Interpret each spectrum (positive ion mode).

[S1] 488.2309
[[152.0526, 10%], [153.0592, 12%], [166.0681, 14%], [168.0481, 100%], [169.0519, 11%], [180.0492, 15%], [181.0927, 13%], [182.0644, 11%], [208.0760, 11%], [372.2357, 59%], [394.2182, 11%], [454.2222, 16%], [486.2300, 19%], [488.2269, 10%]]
Unknown. Eluted at 3.2 min.

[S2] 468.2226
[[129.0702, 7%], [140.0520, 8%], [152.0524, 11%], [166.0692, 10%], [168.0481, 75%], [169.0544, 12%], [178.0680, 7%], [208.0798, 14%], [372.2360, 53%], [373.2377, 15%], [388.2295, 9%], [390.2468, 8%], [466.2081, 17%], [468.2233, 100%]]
Small ions: 129.0702 C10H9+. Tentative formulas, best first: C24H38NO4S2+ (score 0.28, explains 100%). Eluted at 3.2 min.

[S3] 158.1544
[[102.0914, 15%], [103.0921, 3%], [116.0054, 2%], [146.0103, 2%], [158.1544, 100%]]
C9H20NO+; most likely C9H19NO as [M+H]+. No structure assigned. A better scan would help confirm this. (p = 0.81). Eluted at 3.3 min.
Assigned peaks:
158.1544 C9H20NO+ precursor
102.0914 C5H12NO+

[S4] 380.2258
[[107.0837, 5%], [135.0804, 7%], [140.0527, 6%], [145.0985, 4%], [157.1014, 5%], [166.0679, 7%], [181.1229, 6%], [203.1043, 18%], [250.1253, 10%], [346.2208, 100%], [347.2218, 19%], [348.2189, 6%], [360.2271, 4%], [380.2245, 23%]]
Tentative formulas, best first: C21H34NO3S+ (score 0.35, explains 59%). Eluted at 3.3 min.

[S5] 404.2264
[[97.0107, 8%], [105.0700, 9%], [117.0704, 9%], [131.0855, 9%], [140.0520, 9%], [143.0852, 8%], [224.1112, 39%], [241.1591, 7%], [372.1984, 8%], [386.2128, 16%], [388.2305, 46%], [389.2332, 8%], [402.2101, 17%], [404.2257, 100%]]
Ion formula probably C23H34NO3S+. (p = 0.63). Eluted at 3.2 min.
Assigned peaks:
404.2257 C23H34NO3S+ precursor
386.2128 C23H32NO2S+
372.1984 C22H30NO2S+
241.1591 C17H21O+
224.1112 C12H18NOS+
143.0852 C11H11+
131.0855 C10H11+
117.0704 C9H9+
105.0700 C8H9+
97.0107 C5H5S+

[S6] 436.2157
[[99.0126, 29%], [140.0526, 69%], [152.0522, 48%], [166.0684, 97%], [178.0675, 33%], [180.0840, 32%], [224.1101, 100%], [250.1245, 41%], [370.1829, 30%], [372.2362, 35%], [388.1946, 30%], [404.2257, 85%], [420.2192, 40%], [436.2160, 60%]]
Tentative formulas, best first: C23H34NO5S+ (score 0.50, explains 92%). Eluted at 3.2 min.

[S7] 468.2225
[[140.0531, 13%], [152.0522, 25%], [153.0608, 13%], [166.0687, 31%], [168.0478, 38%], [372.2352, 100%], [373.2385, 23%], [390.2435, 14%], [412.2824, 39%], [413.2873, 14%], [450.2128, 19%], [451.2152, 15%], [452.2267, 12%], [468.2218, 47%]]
Mass differences fit H2O to 450.2128. Eluted at 3.1 min.

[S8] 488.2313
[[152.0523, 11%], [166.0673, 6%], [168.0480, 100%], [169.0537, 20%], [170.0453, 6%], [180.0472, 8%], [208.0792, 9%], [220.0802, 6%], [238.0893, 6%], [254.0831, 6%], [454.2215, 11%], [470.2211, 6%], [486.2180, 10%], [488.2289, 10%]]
Tentative formulas, best first: C23H38NO8S+ (score 0.45, explains 91%). Eluted at 3.2 min.

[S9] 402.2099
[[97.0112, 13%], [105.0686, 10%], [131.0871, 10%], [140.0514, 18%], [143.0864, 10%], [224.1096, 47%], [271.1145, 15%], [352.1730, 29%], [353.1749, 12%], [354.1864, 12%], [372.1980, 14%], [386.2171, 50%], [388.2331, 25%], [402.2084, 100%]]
Mass differences fit CH2O to 372.1980. Small ions: 143.0864 C11H11+. Eluted at 3.2 min.

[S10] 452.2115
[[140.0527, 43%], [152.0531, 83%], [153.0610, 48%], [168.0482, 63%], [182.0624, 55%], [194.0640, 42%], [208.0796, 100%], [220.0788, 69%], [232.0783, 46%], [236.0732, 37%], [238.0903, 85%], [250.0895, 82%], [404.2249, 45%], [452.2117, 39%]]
Tentative formulas, best first: C23H34NO6S+ (score 0.16, explains 88%). Eluted at 3.1 min.

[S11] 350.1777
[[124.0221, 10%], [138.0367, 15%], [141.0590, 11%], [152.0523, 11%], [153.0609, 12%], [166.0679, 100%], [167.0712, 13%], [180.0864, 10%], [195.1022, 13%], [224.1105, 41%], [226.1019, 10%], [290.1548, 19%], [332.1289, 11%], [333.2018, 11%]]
Ion formula probably C19H28NO3S+. A better scan would help confirm this. (p = 0.69). Eluted at 3.2 min.
Assigned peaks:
226.1019 C12H18O2S+•
224.1105 C12H18NOS+
195.1022 C11H15O3+
138.0367 C7H8NS+
124.0221 C6H6NS+

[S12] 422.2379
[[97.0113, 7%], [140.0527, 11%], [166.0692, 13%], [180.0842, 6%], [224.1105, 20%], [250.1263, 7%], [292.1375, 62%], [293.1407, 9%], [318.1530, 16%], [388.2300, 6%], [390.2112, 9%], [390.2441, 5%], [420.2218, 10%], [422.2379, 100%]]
Mass differences fit CH4O to 390.2112. Tentative formulas, best first: C23H36NO4S+ (score 0.47, explains 92%). Eluted at 3.2 min.

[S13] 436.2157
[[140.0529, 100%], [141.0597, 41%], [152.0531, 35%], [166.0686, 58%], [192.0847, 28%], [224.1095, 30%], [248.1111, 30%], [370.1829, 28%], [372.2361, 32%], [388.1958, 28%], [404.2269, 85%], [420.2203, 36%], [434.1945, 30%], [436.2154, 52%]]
Tentative formulas, best first: C23H34NO5S+ (score 0.73, explains 87%). The first would be C23H33NO5S as [M+H]+. Under C23H34NO5S+: fragments: 388.1958 C22H30NO3S+, 370.1829 C22H28NO2S+, 248.1111 C14H18NOS+, 224.1095 C12H18NOS+, 192.0847 C11H14NS+. Eluted at 3.2 min.

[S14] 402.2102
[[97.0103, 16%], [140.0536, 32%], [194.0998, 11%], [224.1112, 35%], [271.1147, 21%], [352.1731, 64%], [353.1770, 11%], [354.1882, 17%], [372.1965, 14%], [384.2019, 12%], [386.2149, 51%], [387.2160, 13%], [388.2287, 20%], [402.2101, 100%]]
Tentative formulas, best first: C23H32NO3S+ (score 0.79, explains 82%). The first would be C23H31NO3S as [M+H]+. Under C23H32NO3S+: main product ions: 372.1965 C22H30NO2S+, 354.1882 C22H28NOS+, 352.1731 C22H26NOS+, 271.1147 C17H19OS+, 224.1112 C12H18NOS+, 194.0998 C11H16NS+, 97.0103 C5H5S+. Eluted at 3.2 min.

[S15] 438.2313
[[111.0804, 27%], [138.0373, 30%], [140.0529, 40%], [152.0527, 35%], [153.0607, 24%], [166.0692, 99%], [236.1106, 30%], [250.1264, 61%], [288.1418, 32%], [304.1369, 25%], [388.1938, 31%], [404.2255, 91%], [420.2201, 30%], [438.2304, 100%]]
Ion formula probably C23H36NO5S+. (p = 0.59). Eluted at 3.1 min.
Assigned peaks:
438.2304 C23H36NO5S+ precursor
420.2201 C23H34NO4S+
388.1938 C22H30NO3S+
304.1369 C17H22NO2S+
288.1418 C17H22NOS+
250.1264 C14H20NOS+
236.1106 C13H18NOS+
138.0373 C7H8NS+
111.0804 C7H11O+

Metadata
Source: Cyanobacteria
MS platform: maXis
Project: Cyanobacteria Plate 32 33 34
Accession: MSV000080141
